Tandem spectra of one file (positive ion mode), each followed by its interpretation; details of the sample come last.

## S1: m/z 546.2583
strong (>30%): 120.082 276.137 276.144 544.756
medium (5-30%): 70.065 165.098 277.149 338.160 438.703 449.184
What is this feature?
By mass alone: 120.082 C8H10N+, 70.065 C4H8N+. The spectrum may be mixed. Observed at 447 s.

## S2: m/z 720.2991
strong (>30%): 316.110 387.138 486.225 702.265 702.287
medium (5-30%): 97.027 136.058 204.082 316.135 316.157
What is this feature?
Precursor loses H2O to 702.287. Formula candidates: C37H45F3NO10+ 0.81. If right, neutral C37H44F3NO10, [M+H]+. Assuming C37H45F3NO10+: assigned ions: 702.287 C37H43F3NO9+, 136.058 C5H8F2NO+. Observed at 448 s.

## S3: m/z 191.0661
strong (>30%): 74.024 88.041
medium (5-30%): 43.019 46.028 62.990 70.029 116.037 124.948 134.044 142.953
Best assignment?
Ion formula probably C6H11N2O5+. The call may need more than this one scan. (p = 0.69). Observed at 449 s.
Peaks:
- 46.028: CH4NO+
- 70.029: C3H4NO+
- 74.024: C2H4NO2+
- 134.044: C4H8NO4+ (C2H3NO lost)
Candidates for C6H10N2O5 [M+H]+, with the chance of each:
- Glycyl-dl-aspartic acid, NCC(=O)NC(CC(=O)O)C(=O)O, p=0.14
- 2-amino-4-(2-aminoacetyl)oxy-4-oxobutanoic acid, NCC(=O)OC(=O)CC(N)C(=O)O, p=0.06
- other, p=0.80

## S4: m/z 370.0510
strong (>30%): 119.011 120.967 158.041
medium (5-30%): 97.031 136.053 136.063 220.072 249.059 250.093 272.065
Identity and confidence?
Ion formula probably C10H14N5NaO7P+. This scan alone may not settle the call. (p = 0.82). Observed at 449 s.
Peaks:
- 120.967: C2H2O4P+
- 249.059: C8H10N4NaO4+

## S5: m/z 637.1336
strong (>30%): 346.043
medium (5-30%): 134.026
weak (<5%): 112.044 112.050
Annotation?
[M+Na]+ of C20H31N4O16P, probably CMP-N-acetyl-beta-neuraminate, CC(=O)NC1C(O)CC(OP(=O)(O)OCC2OC(n3ccc(N)nc3=O)C(O)C2O)(C(=O)O)OC1C(O)C(O)CO. Class: Pyrimidine nucleotides. (p = 0.78). Observed at 449 s.
Candidates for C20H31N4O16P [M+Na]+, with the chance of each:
- CMP-N-acetyl-beta-neuraminate, CC(=O)NC1C(O)CC(OP(=O)(O)OCC2OC(n3ccc(N)nc3=O)C(O)C2O)(C(=O)O)OC1C(O)C(O)CO, p=0.78
- other, p=0.22

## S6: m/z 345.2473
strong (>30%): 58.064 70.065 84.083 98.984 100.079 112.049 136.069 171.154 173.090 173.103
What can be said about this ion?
By mass alone: 70.065 C4H8N+, 58.064 C3H8N+. The spectrum may be mixed. Observed at 450 s.

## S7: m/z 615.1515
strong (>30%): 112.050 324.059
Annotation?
[M+H]+ of C20H31N4O16P, probably CMP-N-acetyl-beta-neuraminate, CC(=O)NC1C(O)CC(OP(=O)(O)OCC2OC(n3ccc(N)nc3=O)C(O)C2O)(C(=O)O)OC1C(O)C(O)CO. Class: Pyrimidine nucleotides. (p = 0.79). Observed at 450 s.
Peaks:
- 112.050: C4H6N3O+
Candidates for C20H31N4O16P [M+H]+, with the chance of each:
- CMP-N-acetyl-beta-neuraminate, CC(=O)NC1C(O)CC(OP(=O)(O)OCC2OC(n3ccc(N)nc3=O)C(O)C2O)(C(=O)O)OC1C(O)C(O)CO, p=0.79
- other, p=0.21

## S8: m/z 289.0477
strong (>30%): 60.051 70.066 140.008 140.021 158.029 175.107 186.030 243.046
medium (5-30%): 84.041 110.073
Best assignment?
Ion formula C10H13N2O6S+; adduct and structure open. This ion alone may not settle the call. Observed at 450 s.

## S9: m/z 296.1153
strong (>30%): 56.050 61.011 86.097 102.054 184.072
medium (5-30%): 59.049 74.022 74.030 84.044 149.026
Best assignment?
By mass alone: 102.054 C4H8NO2+, 86.097 C5H12N+, 84.044 C4H6NO+, 59.049 C3H7O+, 56.050 C3H6N+. Observed at 450 s.

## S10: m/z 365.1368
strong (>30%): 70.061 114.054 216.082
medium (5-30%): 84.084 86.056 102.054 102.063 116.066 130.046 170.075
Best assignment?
By mass alone: 102.054 C4H8NO2+. Observed at 450 s.

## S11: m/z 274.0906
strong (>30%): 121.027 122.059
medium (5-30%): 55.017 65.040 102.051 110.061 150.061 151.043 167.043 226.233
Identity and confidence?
Ion formula probably C11H16NO7+. Some main peaks are unassigned, so the spectrum may be mixed. Observed at 451 s.

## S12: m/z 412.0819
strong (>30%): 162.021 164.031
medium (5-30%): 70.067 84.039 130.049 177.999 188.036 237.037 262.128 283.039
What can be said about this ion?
Precursor loses C5H7NO3 to 283.039. Formula candidates: C13H22N3O8S2+ 0.12. Observed at 451 s.

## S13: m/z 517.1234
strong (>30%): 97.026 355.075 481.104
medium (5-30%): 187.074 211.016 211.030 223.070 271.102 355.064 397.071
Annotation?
Precursor loses 2 H2O to 481.104. Observed at 452 s.

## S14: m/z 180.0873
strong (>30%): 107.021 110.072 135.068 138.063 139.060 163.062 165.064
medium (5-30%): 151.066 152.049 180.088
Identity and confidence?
Ion formula probably C7H10N5O+. This scan alone may not settle the call. Observed at 452 s.

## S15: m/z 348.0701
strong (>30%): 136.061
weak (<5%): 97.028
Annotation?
[M+H]+ of C10H14N5O7P; a weak lead is adenosine 5'-monophosphate, Nc1ncnc2c1ncn2C1OC(COP(=O)(O)O)C(O)C1O or something close to it. (p = 0.61). Observed at 452 s.
Candidates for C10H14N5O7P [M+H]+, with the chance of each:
- adenosine 5'-monophosphate, Nc1ncnc2c1ncn2C1OC(COP(=O)(O)O)C(O)C1O, p=0.48
- other, p=0.52

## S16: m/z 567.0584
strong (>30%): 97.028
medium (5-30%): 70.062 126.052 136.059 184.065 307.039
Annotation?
Ion formula probably C15H25N2O17P2+. Class: Pyrimidine nucleotides. (p = 0.71). Observed at 452 s.
Peaks:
- 97.028: C5H5O2+
- 136.059: C4H10NO4+
Candidates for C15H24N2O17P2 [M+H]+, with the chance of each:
- Uridine diphosphate glucose, O=c1nc(O)ccn1C1OC(COP(=O)(O)OP(=O)(O)OC2OC(CO)C(O)C(O)C2O)C(O)C1O, p=0.49
- O=c1ccn(C2OC(COP(=O)(O)OP(=O)(O)OC3OC(C(O)CO)C(O)C3O)C(O)C2O)c(=O)[nH]1, p=0.04
- other, p=0.47

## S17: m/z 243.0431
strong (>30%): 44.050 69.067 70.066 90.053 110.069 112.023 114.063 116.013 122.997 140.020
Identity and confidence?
Ion formula C9H11N2O4S+; adduct and structure open. May be an in-source fragment. Observed at 453 s.

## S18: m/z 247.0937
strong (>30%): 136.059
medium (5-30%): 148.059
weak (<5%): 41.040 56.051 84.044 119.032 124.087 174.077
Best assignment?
Ion formula C10H11N6O2+; adduct and structure open. This scan alone may not settle the call. Some main peaks are unassigned, so the spectrum may be mixed. Observed at 453 s.

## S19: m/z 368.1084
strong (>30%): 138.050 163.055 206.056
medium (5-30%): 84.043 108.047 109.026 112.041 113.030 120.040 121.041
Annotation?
Precursor loses C6H10O5 to 206.056. Observed at 453 s.

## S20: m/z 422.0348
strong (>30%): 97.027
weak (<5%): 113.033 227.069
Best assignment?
[M+NH4]+ of C9H14N2O12P2, probably Uridine 5'-diphosphate, O=c1ccn(C2OC(COP(=O)(O)OP(=O)(O)O)C(O)C2O)c(=O)[nH]1. Class: Pyrimidine nucleotides. (p = 0.88). Observed at 453 s.
Candidates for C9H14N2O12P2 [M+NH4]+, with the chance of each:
- Uridine 5'-diphosphate, O=c1ccn(C2OC(COP(=O)(O)OP(=O)(O)O)C(O)C2O)c(=O)[nH]1, p=0.88
- other, p=0.12

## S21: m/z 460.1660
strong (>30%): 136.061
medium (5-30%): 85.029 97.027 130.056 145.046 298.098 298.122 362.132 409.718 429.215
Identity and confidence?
Precursor loses C12H20O10 to 136.061. By mass alone: 85.029 C4H5O2+. The spectrum may be mixed. Observed at 453 s.

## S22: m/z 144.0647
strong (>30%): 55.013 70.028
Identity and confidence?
Ion formula probably C6H10NO3+. This scan alone may not settle the call. (p = 0.90). Observed at 454 s.
Peaks:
- 70.028: C3H4NO+ (C3H6O2 lost)

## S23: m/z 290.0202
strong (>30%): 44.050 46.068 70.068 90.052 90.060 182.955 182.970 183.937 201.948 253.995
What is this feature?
By mass alone: 44.050 C2H6N+. Observed at 454 s.

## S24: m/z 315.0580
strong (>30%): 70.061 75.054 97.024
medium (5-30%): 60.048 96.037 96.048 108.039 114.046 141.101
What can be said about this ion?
C8H16N2O9P+; most likely C8H15N2O9P as [M+H]+. No structure assigned. Some main peaks are unassigned, so the spectrum may be mixed. The spectrum may be mixed. Observed at 454 s.

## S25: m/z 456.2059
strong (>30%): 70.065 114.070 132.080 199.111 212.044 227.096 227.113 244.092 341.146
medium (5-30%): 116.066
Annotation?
By mass alone: 70.065 C4H8N+. Observed at 454 s.

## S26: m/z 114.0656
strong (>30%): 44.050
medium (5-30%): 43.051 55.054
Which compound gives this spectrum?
Ion formula C4H8N3O+; adduct and structure open. May be an in-source fragment. (p = 0.91). Observed at 455 s.
Peaks:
- 44.050: C2H6N+ (C2H2N2O lost)

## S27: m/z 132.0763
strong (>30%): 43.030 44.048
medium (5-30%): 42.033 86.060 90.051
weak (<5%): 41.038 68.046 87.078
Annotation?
Ion formula C4H10N3O2+; adduct and structure open. Some main peaks are unassigned, so the spectrum may be mixed. Observed at 455 s.

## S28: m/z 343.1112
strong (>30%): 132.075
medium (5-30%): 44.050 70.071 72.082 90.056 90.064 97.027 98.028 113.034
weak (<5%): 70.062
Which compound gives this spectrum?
By mass alone: 90.056 C3H8NO2+, 44.050 C2H6N+. The spectrum may be mixed. Observed at 455 s.

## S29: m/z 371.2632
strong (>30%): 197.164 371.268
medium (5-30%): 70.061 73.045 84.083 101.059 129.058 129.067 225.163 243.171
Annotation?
Formula candidates: C18H35N4O4+ 0.12. Observed at 456 s.

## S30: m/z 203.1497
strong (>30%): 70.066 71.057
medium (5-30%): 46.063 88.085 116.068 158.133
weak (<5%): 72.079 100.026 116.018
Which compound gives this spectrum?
C8H19N4O2+; most likely C8H18N4O2 as [M+H]+. No structure assigned. Class: Carboxylic acids and derivatives. This scan alone may not settle the call. (p = 0.91). Observed at 456 s.
Peaks:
- 70.066: C4H8N+
- 88.085: C3H10N3+
Candidates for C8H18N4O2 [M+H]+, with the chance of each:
- CN(C)NC=NC(CCCN)C(=O)O, p=0.07
- N,N-dimethylarginine, [H]N=C(NCCCC(N)C(=O)O)N(C)C, p=0.05
- other, p=0.88

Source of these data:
Organism: Homo sapiens
MS platform: ABI Sciex 6600 TripleTOF
Strain: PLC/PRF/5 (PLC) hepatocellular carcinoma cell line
Genotype: wild type
Material: Cultured cells
Sample: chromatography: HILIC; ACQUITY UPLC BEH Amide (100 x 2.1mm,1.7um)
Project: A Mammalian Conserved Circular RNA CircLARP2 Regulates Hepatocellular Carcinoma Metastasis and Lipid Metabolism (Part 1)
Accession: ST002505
